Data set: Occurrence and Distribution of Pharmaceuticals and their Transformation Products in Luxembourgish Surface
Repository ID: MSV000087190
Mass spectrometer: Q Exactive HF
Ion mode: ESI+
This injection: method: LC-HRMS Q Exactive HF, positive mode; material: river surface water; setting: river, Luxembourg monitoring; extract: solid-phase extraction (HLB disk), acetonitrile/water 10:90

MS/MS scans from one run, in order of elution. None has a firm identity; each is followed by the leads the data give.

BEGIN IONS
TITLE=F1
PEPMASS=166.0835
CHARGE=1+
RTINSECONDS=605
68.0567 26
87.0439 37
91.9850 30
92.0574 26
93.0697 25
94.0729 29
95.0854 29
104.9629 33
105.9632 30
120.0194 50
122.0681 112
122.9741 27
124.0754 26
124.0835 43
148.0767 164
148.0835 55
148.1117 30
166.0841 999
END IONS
Low-mass fragments fit 124.0754 C7H10NO+, 95.0854 C7H11+, 87.0439 C4H7O2+. Formula: undetermined. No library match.

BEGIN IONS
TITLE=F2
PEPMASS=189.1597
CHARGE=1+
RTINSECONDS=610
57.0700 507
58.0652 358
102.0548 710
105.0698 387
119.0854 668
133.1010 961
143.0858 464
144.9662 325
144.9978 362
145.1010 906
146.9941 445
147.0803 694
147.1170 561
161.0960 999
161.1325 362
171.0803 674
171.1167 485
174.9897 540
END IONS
Ion formula probably C9H21N2O2+.

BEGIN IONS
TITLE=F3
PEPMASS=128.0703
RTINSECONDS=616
53.0845 20
55.0543 33 C4H7+ (loss of C2H3NO2)
58.0288 25 C2H4NO+ (loss of C4H6O)
69.0336 118 C4H5O+ (loss of C2H5NO)
71.0491 64 C4H7O+ (loss of C2H3NO)
82.0650 62 C5H8N+ (loss of CH2O2)
83.0855 131
86.0599 70 C4H8NO+ (loss of C2H2O)
100.0756 160 C5H10NO+ (loss of CO)
110.0601 62 C6H8NO+ (loss of H2O)
128.0705 999 C6H10NO2+ (precursor)
END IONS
Ion C6H10NO2+, likely [M+H]+ of C6H9NO2; structure open. (p = 0.85)
